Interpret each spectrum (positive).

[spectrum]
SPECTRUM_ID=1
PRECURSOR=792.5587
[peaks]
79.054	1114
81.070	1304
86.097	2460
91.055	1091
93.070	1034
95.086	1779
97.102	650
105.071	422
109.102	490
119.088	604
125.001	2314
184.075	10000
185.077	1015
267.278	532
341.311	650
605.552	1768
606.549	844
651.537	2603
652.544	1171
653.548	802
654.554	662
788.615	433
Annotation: Tentative composition C45H79NO8P+. This scan alone may not settle the call. RT = 457 s.
Fragment ions: 652.544 C39H75NO4P+; 651.537 C43H71O4+; 606.549 C38H72NO4+; 605.552 C39H73O4+; 125.001 C2H6O4P+; 109.102 C8H13+; 105.071 C8H9+; 97.102 C7H13+; 95.086 C7H11+; 93.070 C7H9+; 91.055 C7H7+; 86.097 C5H12N+; 81.070 C6H9+; 79.054 C6H7+

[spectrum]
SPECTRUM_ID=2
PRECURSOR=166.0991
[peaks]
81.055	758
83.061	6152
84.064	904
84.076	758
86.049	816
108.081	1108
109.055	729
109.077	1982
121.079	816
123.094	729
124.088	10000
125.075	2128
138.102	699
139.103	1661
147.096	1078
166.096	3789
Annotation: Tentative composition C8H12N3O+. This scan alone may not settle the call. RT = 444 s

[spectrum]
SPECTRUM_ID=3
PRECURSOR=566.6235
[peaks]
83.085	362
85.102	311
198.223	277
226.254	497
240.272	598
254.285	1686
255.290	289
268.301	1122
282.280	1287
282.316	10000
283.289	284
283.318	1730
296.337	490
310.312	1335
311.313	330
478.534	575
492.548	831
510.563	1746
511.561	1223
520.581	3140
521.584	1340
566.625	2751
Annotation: Tentative composition C38H80NO+. RT = 449 s.
Fragment ions: 520.581 C36H74N+ (loss of C2H6O); 510.563 C34H72NO+ (loss of C4H8); 492.548 C34H70N+ (loss of C4H10O); 478.534 C33H68N+ (loss of C5H12O); 282.316 C19H40N+; 268.301 C18H38N+; 254.285 C17H36N+; 226.254 C15H32N+

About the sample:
Instrument: maXis
Run type: blank
Data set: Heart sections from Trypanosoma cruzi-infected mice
